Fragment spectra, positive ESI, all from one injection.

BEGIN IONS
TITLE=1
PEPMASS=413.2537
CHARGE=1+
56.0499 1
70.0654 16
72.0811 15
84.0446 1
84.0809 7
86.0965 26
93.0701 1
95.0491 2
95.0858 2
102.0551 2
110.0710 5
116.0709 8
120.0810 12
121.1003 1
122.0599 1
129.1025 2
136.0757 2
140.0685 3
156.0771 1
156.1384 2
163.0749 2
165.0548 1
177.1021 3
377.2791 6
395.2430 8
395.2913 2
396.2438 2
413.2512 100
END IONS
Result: Losses from the precursor: H2O to 395.2430. Tentative formulas, best first: C23H33N4O3+ (score 0.60, explains 89%). The first would be C23H32N4O3 as [M+H]+. If C23H33N4O3+: fragment formulas: 395.2430 C23H31N4O2+, 177.1021 C10H13N2O+, 165.0548 C9H9O3+, 163.0749 C10H11O2+, 156.1384 C9H18NO+, 156.0771 C6H10N3O2+, 136.0757 C8H10NO+, 129.1025 C6H13N2O+, 122.0599 C7H8NO+, 121.1003 C9H13+, 120.0810 C8H10N+, 116.0709 C5H10NO2+, 110.0710 C5H8N3+, 102.0551 C4H8NO2+, 95.0858 C7H11+, 95.0491 C6H7O+, 93.0701 C7H9+, 86.0965 C5H12N+, 84.0809 C5H10N+, 84.0446 C4H6NO+, 72.0811 C4H10N+, 70.0654 C4H8N+, 56.0499 C3H6N+. RT 2.6 min.

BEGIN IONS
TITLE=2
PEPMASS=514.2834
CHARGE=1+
70.0655 55 C4H8N+
72.0811 25 C4H10N+
81.0699 13 C6H9+
84.0445 13 C4H6NO+
84.0810 18 C5H10N+
86.0966 100 C5H12N+
95.0855 17 C7H11+
120.0809 44 C8H10N+
126.0219 30 C2H8NO3S+
145.1012 29 C11H13+
147.1164 14 C11H15+
159.1168 16 C12H15+
185.1310 18
197.1320 17 C15H17+
199.1475 12 C15H19+
205.0476 15
211.1483 19 C16H19+
213.1626 24
307.2422 46 C23H31+
325.2525 60 C23H33O+
335.2378 31 C24H31O+
353.2477 74 C24H33O2+
354.2521 18
371.2601 21
478.2627 22 C26H40NO5S+ (2 H2O lost)
496.2732 48 C26H42NO6S+ (H2O lost)
497.2762 14
514.2890 33 precursor
END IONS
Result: [M+H]+ of C26H43NO7S; a weak lead is CC(CCC(=O)NCCS(=O)(=O)O)C1CCC2C3C(O)CC4CC(O)CCC4(C)C3CC(=O)C12C or something close to it. Class: Steroids and steroid derivatives. RT 2.7 min.
Ranked candidates for C26H43NO7S [M+H]+: CC(CCC(=O)NCCS(=O)(=O)O)C1CCC2C3C(O)CC4CC(O)CCC4(C)C3CC(=O)C12C (0.23); CC(C=CC(=O)NCCS(=O)(=O)O)C1CCC2C3C(O)C(O)C4CC(O)CCC4(C)C3CCC12C (0.04); other (0.73)

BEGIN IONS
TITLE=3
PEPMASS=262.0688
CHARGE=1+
57.0703 6 C4H9+
67.0547 3 C5H7+
69.0704 5 C5H9+
69.0743 3
70.0654 7 C4H8N+
79.0544 3 C6H7+
81.0700 5 C6H9+
83.0495 5 C5H7O+
84.0806 10 C5H10N+
86.0966 6
95.0858 5 C7H11+
105.0333 3 C7H5O+
107.0858 4 C8H11+
109.1013 19 C8H13+
111.0048 3 C3H4NaO3+
120.0811 5 C8H10N+
131.0852 5 C10H11+
137.0602 4 C8H9O2+
145.1008 4
163.1122 4
175.0735 4 C9H12NaO2+ (C2HNO3 lost)
262.0687 100 precursor
END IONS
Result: C11H13NNaO5+; most likely C11H13NO5 as [M+Na]+. No structure assigned. A better scan would help confirm this. RT 2.7 min.

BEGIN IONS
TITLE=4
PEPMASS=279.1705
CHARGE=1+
84.0809 4 C5H10N+
86.0966 100 C5H12N+
87.0999 5
120.0809 13 C8H10N+
166.0864 11 C9H12NO2+
231.1124 10 C13H15N2O2+ (C2H8O lost)
END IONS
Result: [M+H]+ of C15H22N2O3; a weak lead is H-Leu-Phe-OH, CC(C)CC(N)C(=O)NC(Cc1ccccc1)C(=O)O or something close to it. Class: Carboxylic acids and derivatives. RT 2.7 min.
Ranked candidates for C15H22N2O3 [M+H]+: H-Leu-Phe-OH, CC(C)CC(N)C(=O)NC(Cc1ccccc1)C(=O)O (0.51); H-Ile-Phe, CCC(C)C(N)C(=O)NC(Cc1ccccc1)C(=O)O (0.06); other (0.43)

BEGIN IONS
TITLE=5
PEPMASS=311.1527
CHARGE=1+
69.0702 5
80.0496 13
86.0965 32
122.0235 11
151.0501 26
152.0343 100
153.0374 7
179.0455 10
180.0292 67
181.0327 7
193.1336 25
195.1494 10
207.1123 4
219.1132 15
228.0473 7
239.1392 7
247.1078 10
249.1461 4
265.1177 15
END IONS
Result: By mass alone: 86.0965 C5H12N+, 80.0496 C5H6N+, 69.0702 C5H9+. Possible markers: 86.0965 (leucine or isoleucine immonium). RT 2.7 min.

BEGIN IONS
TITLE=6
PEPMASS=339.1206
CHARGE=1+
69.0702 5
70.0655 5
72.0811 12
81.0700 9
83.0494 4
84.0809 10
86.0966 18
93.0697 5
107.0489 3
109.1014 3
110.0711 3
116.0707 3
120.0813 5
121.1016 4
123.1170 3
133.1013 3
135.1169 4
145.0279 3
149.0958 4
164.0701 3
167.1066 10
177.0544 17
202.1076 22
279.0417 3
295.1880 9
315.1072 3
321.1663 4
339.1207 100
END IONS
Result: By mass alone: 135.1169 C10H15+, 133.1013 C10H13+, 123.1170 C9H15+, 121.1016 C9H13+, 120.0813 C8H10N+, 116.0707 C5H10NO2+, 110.0711 C5H8N3+, 109.1014 C8H13+, 93.0697 C7H9+, 86.0966 C5H12N+, 84.0809 C5H10N+, 83.0494 C5H7O+, 81.0700 C6H9+, 72.0811 C4H10N+, 70.0655 C4H8N+, 69.0702 C5H9+. Possible markers: 120.0813 (phenylalanine immonium), 86.0966 (leucine or isoleucine immonium), 84.0809 (lysine or pipecolate immonium). RT 2.7 min.

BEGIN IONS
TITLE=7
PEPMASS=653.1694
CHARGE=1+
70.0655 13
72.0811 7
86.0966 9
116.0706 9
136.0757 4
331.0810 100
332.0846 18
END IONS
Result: By mass alone: 116.0706 C5H10NO2+, 86.0966 C5H12N+, 72.0811 C4H10N+, 70.0655 C4H8N+. Tentative formulas, best first: C23H34N4O16P+ (score 0.14, explains 100%). RT 2.7 min.

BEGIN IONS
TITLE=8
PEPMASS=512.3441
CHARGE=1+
70.0655 59 C4H8N+
72.0811 8 C4H10N+
84.0811 5 C5H10N+
86.0966 58 C5H12N+
110.0713 4 C5H8N3+
116.0706 4 C5H10NO2+
120.0809 12 C8H10N+
136.0756 5 C8H10NO+
157.1334 8 C8H17N2O+
185.1286 11 C9H17N2O2+
215.1392 100 C10H19N2O3+
216.1428 11
END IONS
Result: Tentative composition C25H46N5O6+. RT 2.7 min.

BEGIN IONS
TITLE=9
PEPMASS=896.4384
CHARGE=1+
70.0655 25 C4H8N+
72.0811 13 C4H10N+
74.0602 4 C3H8NO+
84.0444 6 C4H6NO+
86.0966 100 C5H12N+
91.9273 6
120.0808 16 C8H10N+
129.1021 21 C6H13N2O+
136.0755 5 C8H10NO+
157.0974 5 C7H13N2O2+
173.1286 43 C8H17N2O2+
201.1236 25 C9H17N2O3+
217.0817 5 C8H13N2O5+
229.1183 5 C10H17N2O4+
END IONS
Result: Tentative composition C39H62N9O15+. RT 2.7 min.

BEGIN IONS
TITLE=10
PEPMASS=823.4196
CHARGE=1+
70.0655 100 C4H8N+
72.0811 35 C4H10N+
84.0445 11 C4H6NO+
84.0811 10 C5H10N+
86.0966 93 C5H12N+
102.0548 6 C4H8NO2+
104.9174 6
120.0810 39 C8H10N+
126.0551 7 C6H8NO2+
129.1024 11 C6H13N2O+
136.0760 6 C8H10NO+
141.1024 13 C7H13N2O+
147.1133 6 C6H15N2O2+
159.0915 6 C10H11N2+
169.0970 36 C8H13N2O2+
183.1130 24 C9H15N2O2+
201.0864 11 C8H13N2O4+
201.1234 27 C9H17N2O3+
216.9197 6
219.1356 9 C10H15N6+
249.1245 11 C13H17N2O3+
254.1519 7
268.1647 7 C13H22N3O3+
277.1169 9
279.1339 25 C14H19N2O4+
288.1209 6 C12H14N7O2+
416.8419 6
728.6031 7
END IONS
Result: C37H59N8O13+; most likely C37H58N8O13 as [M+H]+. No structure assigned. A better scan would help confirm this. RT 2.7 min.

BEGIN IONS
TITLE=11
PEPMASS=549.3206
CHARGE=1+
70.0655 20 C4H8N+
72.0811 21 C4H10N+
84.0811 10 C5H10N+
86.0966 34 C5H12N+
95.0857 9 C7H11+
120.0808 12 C8H10N+
126.0220 67 C2H8NO3S+
136.0756 10 C8H10NO+
157.1008 8 C12H13+
208.0636 15 C7H14NO4S+
209.1325 11
213.1602 13 C11H21N2O2+
225.1637 9 C17H21+
227.1433 15 C16H19O+
235.1486 13
253.1585 15
317.2261 40 C16H33N2O2S+
335.2368 100
336.2401 27
343.1655 31
353.2479 23
460.2519 71 C26H38NO4S+ (H11NO4 lost)
461.2560 22
478.2622 75 C26H40NO5S+ (H9NO3 lost)
479.2659 25
496.2731 48 C26H42NO6S+ (2 H2O + NH3 lost)
497.2746 15
514.2838 9 C26H44NO7S+ (H2O + NH3 lost)
END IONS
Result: Tentative composition C26H49N2O8S+. Another ion of the same compound would help confirm this. RT 2.8 min.

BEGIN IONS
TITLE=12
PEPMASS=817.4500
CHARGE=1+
70.0655 100 C4H8N+
72.0811 27 C4H10N+
74.0603 25 C3H8NO+
84.0446 17 C4H6NO+
84.0810 15 C5H10N+
86.0966 94 C5H12N+
120.0806 13 C8H10N+
129.1022 7 C6H13N2O+
136.0754 34 C8H10NO+
171.1129 6 C8H15N2O2+
181.0971 26 C9H13N2O2+
184.1079 7 C8H14N3O2+
187.1442 16 C9H19N2O2+
195.0764 35 C9H11N2O3+
199.1082 14 C9H15N2O3+
212.1032 56 C9H14N3O3+
229.1550 55 C11H21N2O3+
260.1023 7 C13H14N3O3+
277.1290 27
278.1133 26 C13H16N3O4+
295.1392 93
296.1423 16
313.1507 13
390.2142 18
392.2171 8 C20H30N3O5+
408.2232 40
426.2387 11
589.2982 16
END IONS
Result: Tentative composition C39H61N8O11+. RT 2.8 min.

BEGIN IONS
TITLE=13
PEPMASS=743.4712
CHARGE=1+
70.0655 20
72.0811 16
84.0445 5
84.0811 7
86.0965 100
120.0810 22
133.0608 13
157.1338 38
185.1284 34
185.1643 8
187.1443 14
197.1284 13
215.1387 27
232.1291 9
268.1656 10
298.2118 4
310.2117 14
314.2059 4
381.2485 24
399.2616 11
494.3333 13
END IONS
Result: By mass alone: 157.1338 C8H17N2O+, 120.0810 C8H10N+, 86.0965 C5H12N+, 84.0811 C5H10N+, 72.0811 C4H10N+, 70.0655 C4H8N+. Possible markers: 120.0810 (phenylalanine immonium), 86.0965 (leucine or isoleucine immonium), 70.0655 (proline immonium). RT 2.8 min.

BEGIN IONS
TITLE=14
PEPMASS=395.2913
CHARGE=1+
67.0546 6 C5H7+
70.0654 43 C4H8N+
72.0811 78 C4H10N+
81.0701 17 C6H9+
84.0447 7 C4H6NO+
84.0809 20 C5H10N+
86.0965 48 C5H12N+
93.0700 19 C7H9+
95.0855 17 C7H11+
107.0856 14 C8H11+
109.1013 16 C8H13+
116.0705 14 C5H10NO2+
119.0852 11 C9H11+
120.0809 46 C8H10N+
121.1012 12 C9H13+
130.0863 13 C6H12NO2+
149.0591 9 C9H9O2+
167.0695 12 C9H11O3+
175.0752 11 C11H11O2+
253.1591 14
271.1690 11
342.2434 13 C22H32NO2+ (2 H2O + NH3 lost)
355.0149 6
359.2682 28 C22H35N2O2+ (2 H2O lost)
360.2507 20
377.2802 100 C22H37N2O3+ (H2O lost)
378.2857 23
395.2914 62 precursor
END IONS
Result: C22H39N2O4+; most likely C22H38N2O4 as [M+H]+. No structure assigned. RT 2.8 min.

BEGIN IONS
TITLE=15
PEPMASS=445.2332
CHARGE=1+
72.0811 61 C4H10N+
137.0597 51 C8H9O2+
179.0703 16 C10H11O3+
249.1598 5 C14H21N2O2+
250.1437 100 C14H20NO3+
251.1470 16
267.1701 72 C14H23N2O3+
268.1733 12
445.2334 22 precursor
END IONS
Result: [M+H]+ of C24H32N2O6; best candidate, uncertain: JBIR-94, COc1cc(CCC(=O)NCCCCNC(=O)CCc2ccc(O)c(OC)c2)ccc1O. Class: Phenols. RT 2.8 min.
Ranked candidates for C24H32N2O6 [M+H]+: JBIR-94, COc1cc(CCC(=O)NCCCCNC(=O)CCc2ccc(O)c(OC)c2)ccc1O (0.70); other (0.30)

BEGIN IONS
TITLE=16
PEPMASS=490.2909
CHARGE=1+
72.0811 50 C4H10N+
137.0597 33 C8H9O2+
179.0703 12 C10H11O3+
249.1596 6 C14H21N2O2+
250.1436 100 C14H20NO3+
251.1468 16
267.1700 80 C14H23N2O3+
268.1731 12
445.2333 61 C24H33N2O6+ (C2H7N lost)
446.2366 18
END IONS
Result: Tentative composition C26H40N3O6+. RT 2.8 min.

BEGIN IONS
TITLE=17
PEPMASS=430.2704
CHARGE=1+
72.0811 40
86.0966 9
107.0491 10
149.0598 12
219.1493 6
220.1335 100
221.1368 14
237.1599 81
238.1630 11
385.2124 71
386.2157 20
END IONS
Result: Losses from the precursor: C2H7N to 385.2124. By mass alone: 107.0491 C7H7O+, 86.0966 C5H12N+, 72.0811 C4H10N+. Tentative formulas, best first: C24H36N3O4+ (score 0.19, explains 87%). RT 2.8 min.

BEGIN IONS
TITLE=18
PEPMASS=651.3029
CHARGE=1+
70.0656 10 C4H8N+
72.0811 9 C4H10N+
86.0965 16 C5H12N+
124.0756 10 C7H10NO+
140.0706 37 C7H10NO2+
166.0864 69 C9H12NO2+
174.0552 21 C10H8NO2+
204.0658 10 C11H10NO3+
261.1236 10 C14H17N2O3+
297.1228 25 C17H17N2O3+
307.1642 12 C16H23N2O4+
309.1229 22 C18H17N2O3+
310.1291 15 C15H20NO6+
313.1177 20 C17H17N2O4+
337.1180 100 C19H17N2O4+
338.1244 51 C16H20NO7+
339.1337 52 C19H19N2O4+
340.1387 10
369.1445 44 C20H21N2O5+
370.1505 19
371.1602 30 C20H23N2O5+
385.1392 14 C20H21N2O6+
478.1973 46 C26H28N3O6+
479.2021 17
510.2235 46 C27H32N3O7+
511.2273 14
619.2770 30 C33H39N4O8+ (CH4O lost)
620.2795 10
END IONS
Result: C34H43N4O9+; most likely C34H42N4O9 as [M+H]+. No structure assigned. RT 2.8 min.

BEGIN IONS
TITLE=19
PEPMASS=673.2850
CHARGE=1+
70.0654 20 C4H8N+
72.0811 12 C4H10N+
84.0809 9 C5H10N+
86.0966 32 C5H12N+
120.0808 9 C8H10N+
129.1023 6 C6H13N2O+
136.0758 7 C8H10NO+
159.0913 15 C10H11N2+
163.0604 29 C6H11O5+
204.0634 15 C9H11NNaO3+
205.0480 8
205.0709 36 C8H13O6+
227.0547 13
317.1257 13
319.1053 16
320.1119 7
329.1476 26 C16H22N2NaO4+
360.1079 8 C18H18NO7+
361.1160 100
362.1192 23
393.1412 12
442.1749 6
457.1963 6
501.1869 40
502.1913 18
641.2577 45 C33H38N4NaO8+ (CH4O lost)
642.2610 19
673.2861 44 precursor
END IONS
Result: Tentative composition C34H42N4NaO9+. A better scan would help confirm this. RT 2.8 min.

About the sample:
Source: Mus musculus
Instrument: Q Exactive
Study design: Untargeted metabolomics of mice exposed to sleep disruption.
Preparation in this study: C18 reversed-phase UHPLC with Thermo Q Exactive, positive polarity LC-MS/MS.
Run details: strain: C57BL/6N; method: C18 reversed-phase UHPLC, positive mode, Q Exactive; treatment: sleep disruption (group not specified)
Project: ONR MouseStudy
Tags: Sleep disruption
